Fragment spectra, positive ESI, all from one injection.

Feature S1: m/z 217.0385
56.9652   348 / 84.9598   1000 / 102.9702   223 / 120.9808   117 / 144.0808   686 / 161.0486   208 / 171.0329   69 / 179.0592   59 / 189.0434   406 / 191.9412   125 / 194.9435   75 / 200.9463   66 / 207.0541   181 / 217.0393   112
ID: Probably not a sample metabolite as such: calcium adduct ion, CaC7H13O5+. Confidence 0.66. It comes off at 104 s.

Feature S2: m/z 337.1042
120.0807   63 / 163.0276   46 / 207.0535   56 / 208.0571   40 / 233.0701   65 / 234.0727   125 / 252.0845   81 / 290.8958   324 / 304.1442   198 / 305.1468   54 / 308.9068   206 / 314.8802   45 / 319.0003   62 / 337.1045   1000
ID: Small ions: 120.0807 C8H10N+. Commonly read as 120.0807 (phenylalanine immonium), though other structures fit. No confident formula. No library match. It comes off at 104 s.

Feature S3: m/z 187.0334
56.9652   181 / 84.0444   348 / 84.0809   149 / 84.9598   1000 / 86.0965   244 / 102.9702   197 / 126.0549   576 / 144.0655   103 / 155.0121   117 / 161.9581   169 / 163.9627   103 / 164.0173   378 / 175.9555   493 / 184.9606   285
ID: Small ions: 84.0444 C4H6NO+. Commonly read as 84.0444 (glutamate or glutamine fragment), though other structures fit. No confident formula. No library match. It comes off at 105 s.

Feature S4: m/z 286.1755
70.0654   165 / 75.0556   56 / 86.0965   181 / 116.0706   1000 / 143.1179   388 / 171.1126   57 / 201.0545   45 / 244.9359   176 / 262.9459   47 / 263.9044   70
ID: Tentatively Ala-Val-Pro, CC(N)C(=O)NC(C(=O)N1CCCC1C(=O)O)C(C)C or a related isomer (C13H23N3O4, [M+H]+). Likely class: Carboxylic acids and derivatives. Confidence 0.52. It comes off at 105 s.
Peak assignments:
- m/z 171.1126 C8H15N2O2+
- m/z 143.1179 C7H15N2O+
- m/z 116.0706 C5H10NO2+
- m/z 86.0965 C5H12N+
- m/z 75.0556 C2H7N2O+
- m/z 70.0654 C4H8N+
Ranked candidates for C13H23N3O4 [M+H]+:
- Ala-Val-Pro, CC(N)C(=O)NC(C(=O)N1CCCC1C(=O)O)C(C)C (0.44)
- Val-Ala-Pro, CC(NC(=O)C(N)C(C)C)C(=O)N1CCCC1C(=O)O (0.04)
- CC(C)CC(N)C(=O)NCC(=O)N1CCCC1C(=O)O (0.04)
- not listed (0.48)

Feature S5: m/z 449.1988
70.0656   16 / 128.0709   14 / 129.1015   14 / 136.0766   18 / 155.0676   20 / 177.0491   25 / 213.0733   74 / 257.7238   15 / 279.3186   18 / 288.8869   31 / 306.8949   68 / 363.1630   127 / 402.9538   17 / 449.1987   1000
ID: Tentative composition C19H30N4NaO7+. Another ion of the same compound would help confirm this. Confidence 0.66. It comes off at 105 s.
Peak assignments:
- m/z 449.1987 C19H30N4NaO7+ precursor
- m/z 363.1630 C15H24N4NaO5+ (C4H6O2 lost)
- m/z 213.0733 C8H14NaO5+
- m/z 177.0491 C3H10N2NaO5+
- m/z 155.0676 C6H12NaO3+
- m/z 136.0766 C8H10NO+
- m/z 129.1015 C6H13N2O+
- m/z 128.0709 C6H10NO2+
- m/z 70.0656 C4H8N+

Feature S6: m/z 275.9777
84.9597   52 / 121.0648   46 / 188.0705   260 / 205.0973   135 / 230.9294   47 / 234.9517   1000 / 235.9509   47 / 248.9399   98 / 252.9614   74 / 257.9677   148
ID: Likely inorganic or metal-containing ion. Confidence 0.80. It comes off at 106 s.

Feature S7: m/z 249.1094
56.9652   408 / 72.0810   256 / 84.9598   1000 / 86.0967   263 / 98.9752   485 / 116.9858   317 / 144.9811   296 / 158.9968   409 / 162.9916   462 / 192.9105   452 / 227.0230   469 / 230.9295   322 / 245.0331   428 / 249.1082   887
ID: Small ions: 86.0967 C5H12N+, 72.0810 C4H10N+. Commonly read as 86.0967 (leucine or isoleucine immonium), though other structures fit. No confident formula. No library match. It comes off at 106 s.

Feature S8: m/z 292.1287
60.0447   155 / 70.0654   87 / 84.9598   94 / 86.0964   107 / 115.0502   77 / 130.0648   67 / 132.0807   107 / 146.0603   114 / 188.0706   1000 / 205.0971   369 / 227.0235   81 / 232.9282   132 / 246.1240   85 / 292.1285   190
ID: Likely NC(CO)C(=O)NC(Cc1c[nH]c2ccccc12)C(=O)O or a close isomer (C14H17N3O4, [M+H]+). Likely class: Carboxylic acids and derivatives. Confidence 0.71. It comes off at 106 s.
Peak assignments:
- m/z 292.1285 C14H18N3O4+ precursor
- m/z 246.1240 C13H16N3O2+ (CH2O2 lost)
- m/z 205.0971 C11H13N2O2+ (C3H5NO2 lost)
- m/z 188.0706 C11H10NO2+
- m/z 146.0603 C9H8NO+
- m/z 132.0807 C9H10N+
- m/z 130.0648 C9H8N+
- m/z 115.0502 C4H7N2O2+
- m/z 86.0964 C5H12N+
- m/z 70.0654 C4H8N+
- m/z 60.0447 C2H6NO+
Ranked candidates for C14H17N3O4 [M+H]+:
- NC(CO)C(=O)NC(Cc1c[nH]c2ccccc12)C(=O)O (0.71)
- not listed (0.29)

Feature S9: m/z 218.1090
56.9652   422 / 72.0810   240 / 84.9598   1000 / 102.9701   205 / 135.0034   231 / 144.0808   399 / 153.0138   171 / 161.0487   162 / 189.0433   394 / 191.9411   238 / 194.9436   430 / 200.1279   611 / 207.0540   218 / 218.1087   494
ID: No confident formula. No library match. It comes off at 107 s.

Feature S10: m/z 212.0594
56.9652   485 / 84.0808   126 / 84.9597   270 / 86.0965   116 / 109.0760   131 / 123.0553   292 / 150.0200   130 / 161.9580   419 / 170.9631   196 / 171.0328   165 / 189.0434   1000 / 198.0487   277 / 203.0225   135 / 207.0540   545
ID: Small ions: 123.0553 C6H7N2O+, 109.0760 C6H9N2+, 86.0965 C5H12N+, 84.0808 C5H10N+. No confident formula. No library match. It comes off at 108 s.

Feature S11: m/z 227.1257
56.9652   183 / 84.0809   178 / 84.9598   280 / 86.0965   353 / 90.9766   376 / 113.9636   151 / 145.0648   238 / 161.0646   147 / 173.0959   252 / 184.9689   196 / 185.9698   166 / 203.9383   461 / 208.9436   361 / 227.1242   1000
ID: Small ions: 86.0965 C5H12N+, 84.0809 C5H10N+. Commonly read as 86.0965 (leucine or isoleucine immonium), 84.0809 (lysine or pipecolate immonium), though other structures fit. No confident formula. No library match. It comes off at 108 s.

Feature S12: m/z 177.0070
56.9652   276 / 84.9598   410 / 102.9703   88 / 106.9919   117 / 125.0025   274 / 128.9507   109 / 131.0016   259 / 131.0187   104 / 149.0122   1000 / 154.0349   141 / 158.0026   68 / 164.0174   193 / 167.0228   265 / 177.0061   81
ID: Probably not a sample metabolite as such: calcium adduct ion, CaC4H9O5+. Confidence 0.91. It comes off at 109 s.

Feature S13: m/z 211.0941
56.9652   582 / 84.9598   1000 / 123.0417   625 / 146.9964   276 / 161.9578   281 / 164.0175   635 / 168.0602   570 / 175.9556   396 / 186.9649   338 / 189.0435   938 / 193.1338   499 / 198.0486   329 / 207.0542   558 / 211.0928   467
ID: No confident formula. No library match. It comes off at 109 s.

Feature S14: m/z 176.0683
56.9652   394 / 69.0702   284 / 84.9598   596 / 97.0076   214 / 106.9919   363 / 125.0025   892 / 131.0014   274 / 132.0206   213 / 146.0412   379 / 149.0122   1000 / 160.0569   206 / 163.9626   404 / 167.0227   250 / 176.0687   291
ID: Tentative composition C8H11NNaO2+. Another ion of the same compound would help confirm this. Some main peaks are unassigned, so the spectrum may be mixed. It comes off at 110 s.

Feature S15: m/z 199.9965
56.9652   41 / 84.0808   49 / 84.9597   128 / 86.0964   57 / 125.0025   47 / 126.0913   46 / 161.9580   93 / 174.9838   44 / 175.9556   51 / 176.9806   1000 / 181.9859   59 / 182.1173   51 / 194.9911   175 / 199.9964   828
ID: Likely inorganic or metal-containing ion. Confidence 0.80. It comes off at 110 s.

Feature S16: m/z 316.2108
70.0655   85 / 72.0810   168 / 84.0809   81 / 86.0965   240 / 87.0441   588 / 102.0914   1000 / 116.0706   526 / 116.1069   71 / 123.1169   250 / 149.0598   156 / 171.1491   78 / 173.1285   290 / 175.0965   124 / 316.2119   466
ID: C16H30NO5+; most likely C16H29NO5 as [M+H]+. No structure assigned. Confidence 0.71. It comes off at 111 s.
Peak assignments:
- m/z 316.2119 C16H30NO5+ precursor
- m/z 175.0965 C8H15O4+
- m/z 149.0598 C9H9O2+
- m/z 123.1169 C9H15+
- m/z 116.1069 C6H14NO+
- m/z 116.0706 C5H10NO2+
- m/z 102.0914 C5H12NO+
- m/z 87.0441 C4H7O2+
- m/z 86.0965 C5H12N+
- m/z 84.0809 C5H10N+
- m/z 72.0810 C4H10N+
- m/z 70.0655 C4H8N+
Ranked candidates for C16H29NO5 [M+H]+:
- COC(=O)CCC(=O)OCCN1C(C)(C)CC(O)CC1(C)C (0.22)
- CC1(C)CC(OC(=O)CCCC(=O)O)CC(C)(C)N1CCO (in silico) (0.09)
- C=C(CC(=O)OC)OOCCN1C(C)(C)CC(O)CC1(C)C (0.06)
- not listed (0.63)

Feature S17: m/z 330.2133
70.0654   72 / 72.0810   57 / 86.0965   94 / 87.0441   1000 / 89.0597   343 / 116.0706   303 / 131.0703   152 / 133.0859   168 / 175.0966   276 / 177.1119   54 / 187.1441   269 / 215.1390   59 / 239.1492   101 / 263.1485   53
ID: Tentative composition C13H32NO8+. Another ion of the same compound would help confirm this. Confidence 0.78. It comes off at 111 s.
Peak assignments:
- m/z 263.1485 C12H23O6+ (CH9NO2 lost)
- m/z 239.1492 C10H23O6+ (C3H9NO2 lost)
- m/z 177.1119 C8H17O4+
- m/z 175.0966 C8H15O4+
- m/z 131.0703 C6H11O3+
- m/z 116.0706 C5H10NO2+
- m/z 89.0597 C4H9O2+
- m/z 87.0441 C4H7O2+
- m/z 86.0965 C5H12N+
- m/z 72.0810 C4H10N+
- m/z 70.0654 C4H8N+

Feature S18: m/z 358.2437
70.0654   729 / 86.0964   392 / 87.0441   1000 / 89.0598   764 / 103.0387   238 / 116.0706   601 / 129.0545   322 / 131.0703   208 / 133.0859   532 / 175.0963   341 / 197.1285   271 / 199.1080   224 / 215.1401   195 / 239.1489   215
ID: Small ions: 131.0703 C6H11O3+, 129.0545 C6H9O3+, 116.0706 C5H10NO2+, 103.0387 C4H7O3+, 89.0598 C4H9O2+, 87.0441 C4H7O2+, 86.0964 C5H12N+, 70.0654 C4H8N+. Commonly read as 89.0598 (polyethylene glycol unit), 86.0964 (leucine or isoleucine immonium), 70.0654 (proline immonium), though other structures fit. No confident formula. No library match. It comes off at 111 s.

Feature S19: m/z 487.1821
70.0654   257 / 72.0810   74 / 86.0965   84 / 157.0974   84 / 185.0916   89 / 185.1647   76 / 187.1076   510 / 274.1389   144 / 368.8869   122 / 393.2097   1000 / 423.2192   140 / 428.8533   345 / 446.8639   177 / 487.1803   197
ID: Small ions: 157.0974 C7H13N2O2+, 86.0965 C5H12N+, 72.0810 C4H10N+, 70.0654 C4H8N+. Commonly read as 70.0654 (proline immonium), though other structures fit. No confident formula. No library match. It comes off at 112 s.

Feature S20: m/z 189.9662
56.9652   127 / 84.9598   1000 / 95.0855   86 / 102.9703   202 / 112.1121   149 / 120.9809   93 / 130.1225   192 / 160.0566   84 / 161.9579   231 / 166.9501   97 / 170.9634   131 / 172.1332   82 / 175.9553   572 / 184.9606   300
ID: Likely inorganic or metal-containing ion. Confidence 0.80. It comes off at 112 s.

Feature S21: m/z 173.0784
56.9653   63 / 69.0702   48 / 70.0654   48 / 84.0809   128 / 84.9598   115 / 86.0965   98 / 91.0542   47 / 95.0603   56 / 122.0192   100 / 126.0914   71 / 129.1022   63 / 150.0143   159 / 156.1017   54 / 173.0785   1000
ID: Small ions: 95.0603 C5H7N2+, 70.0654 C4H8N+. Commonly read as 70.0654 (proline immonium), though other structures fit. No confident formula. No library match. It comes off at 113 s.

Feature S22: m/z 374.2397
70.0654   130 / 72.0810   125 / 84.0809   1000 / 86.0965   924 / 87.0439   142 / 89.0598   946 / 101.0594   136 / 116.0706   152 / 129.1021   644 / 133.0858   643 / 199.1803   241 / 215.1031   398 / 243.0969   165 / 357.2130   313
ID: Tentative composition C16H32N5O5+. Confidence 0.61. It comes off at 113 s.
Peak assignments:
- m/z 357.2130 C16H29N4O5+ (NH3 lost)
- m/z 243.0969 C10H15N2O5+
- m/z 215.1031 C9H15N2O4+
- m/z 199.1803 C11H23N2O+
- m/z 129.1021 C6H13N2O+
- m/z 116.0706 C5H10NO2+
- m/z 101.0594 C5H9O2+
- m/z 89.0598 C4H9O2+
- m/z 87.0439 C4H7O2+
- m/z 86.0965 C5H12N+
- m/z 84.0809 C5H10N+
- m/z 72.0810 C4H10N+
- m/z 70.0654 C4H8N+
Ranked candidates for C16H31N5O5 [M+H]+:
- Lys-Asn-Ile, CCC(C)C(NC(=O)C(CC(N)=O)NC(=O)C(N)CCCCN)C(=O)O (0.08)
- Leu-Lys-Asn, CC(C)CC(N)C(=O)NC(CCCCN)C(=O)NC(CC(N)=O)C(=O)O (0.05)
- Lys-Leu-Asn, CC(C)CC(NC(=O)C(N)CCCCN)C(=O)NC(CC(N)=O)C(=O)O (0.03)
- not listed (0.84)

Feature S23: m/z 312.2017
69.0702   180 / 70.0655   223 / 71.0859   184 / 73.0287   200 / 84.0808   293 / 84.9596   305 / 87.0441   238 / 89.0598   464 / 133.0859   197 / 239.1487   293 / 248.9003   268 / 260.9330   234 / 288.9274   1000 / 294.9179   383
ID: Tentative composition C13H30NO7+. Confidence 0.59. It comes off at 113 s.
Peak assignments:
- m/z 239.1487 C10H23O6+ (C3H7NO lost)
- m/z 89.0598 C4H9O2+
- m/z 87.0441 C4H7O2+
- m/z 73.0287 C3H5O2+
- m/z 71.0859 C5H11+
- m/z 69.0702 C5H9+

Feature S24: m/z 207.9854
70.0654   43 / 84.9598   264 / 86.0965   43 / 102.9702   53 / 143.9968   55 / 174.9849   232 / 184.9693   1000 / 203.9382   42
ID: Likely inorganic or metal-containing ion. Confidence 0.80. It comes off at 114 s.

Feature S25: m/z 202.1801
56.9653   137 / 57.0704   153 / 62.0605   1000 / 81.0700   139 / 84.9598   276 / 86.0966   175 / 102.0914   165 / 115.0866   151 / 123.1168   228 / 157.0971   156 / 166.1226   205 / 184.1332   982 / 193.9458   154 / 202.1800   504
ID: C11H24NO2+; most likely C11H23NO2 as [M+H]+. No structure assigned. Confidence 0.81. It comes off at 114 s.
Peak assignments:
- m/z 202.1800 C11H24NO2+ precursor
- m/z 123.1168 C9H15+ (C2H9NO2 lost)
- m/z 102.0914 C5H12NO+
- m/z 86.0966 C5H12N+
- m/z 81.0700 C6H9+
- m/z 62.0605 C2H8NO+
- m/z 57.0704 C4H9+
Ranked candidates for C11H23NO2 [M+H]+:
- 4-Hydroxy-1-(2-hydroxyethyl)-2,2,6,6-tetramethylpiperidine, CC1(C)CC(O)CC(C)(C)N1CCO (0.16)
- N-(2-hydroxyethyl)nonanamide, CCCCCCCCC(=O)NCCO (0.07)
- not listed (0.77)

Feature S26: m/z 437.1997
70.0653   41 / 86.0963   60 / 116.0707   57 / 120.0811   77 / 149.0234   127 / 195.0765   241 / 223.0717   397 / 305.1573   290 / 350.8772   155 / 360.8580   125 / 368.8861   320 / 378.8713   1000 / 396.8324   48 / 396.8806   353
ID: Neutral losses: C5H8O4 to 305.1573. Small ions: 120.0811 C8H10N+, 116.0707 C5H10NO2+, 86.0963 C5H12N+. No confident formula. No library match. It comes off at 115 s.

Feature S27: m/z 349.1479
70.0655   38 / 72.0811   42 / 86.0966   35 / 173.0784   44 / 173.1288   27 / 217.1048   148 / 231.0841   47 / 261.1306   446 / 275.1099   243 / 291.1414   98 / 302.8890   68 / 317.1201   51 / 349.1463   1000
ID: Neutral losses: C5H8O4 to 217.1048. Small ions: 173.1288 C8H17N2O2+, 86.0966 C5H12N+, 72.0811 C4H10N+, 70.0655 C4H8N+. No confident formula. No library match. It comes off at 116 s.

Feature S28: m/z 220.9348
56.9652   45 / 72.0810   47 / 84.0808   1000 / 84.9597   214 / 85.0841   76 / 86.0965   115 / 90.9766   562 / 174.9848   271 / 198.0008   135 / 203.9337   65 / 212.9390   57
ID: Likely inorganic or metal-containing ion. A better scan would help confirm this. Confidence 0.78. It comes off at 116 s.

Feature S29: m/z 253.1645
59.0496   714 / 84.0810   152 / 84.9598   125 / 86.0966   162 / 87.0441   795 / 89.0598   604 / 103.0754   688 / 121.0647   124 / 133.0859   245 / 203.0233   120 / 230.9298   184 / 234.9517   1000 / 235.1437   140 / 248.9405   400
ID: Small ions: 103.0754 C5H11O2+, 89.0598 C4H9O2+, 86.0966 C5H12N+, 84.0810 C5H10N+, 59.0496 C3H7O+. Commonly read as 89.0598 (polyethylene glycol unit), 86.0966 (leucine or isoleucine immonium), 84.0810 (lysine or pipecolate immonium), though other structures fit. No confident formula. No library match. It comes off at 117 s.

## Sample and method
Organism or sample type: Homo sapiens
Mass spectrometer: Q Exactive
Study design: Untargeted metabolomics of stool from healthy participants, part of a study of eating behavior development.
Clinical group: healthy
Method: C18 RP-UHPLC, Q Exactive, positive mode
Material: stool
Extract: ethanol-water (9:1)
Study: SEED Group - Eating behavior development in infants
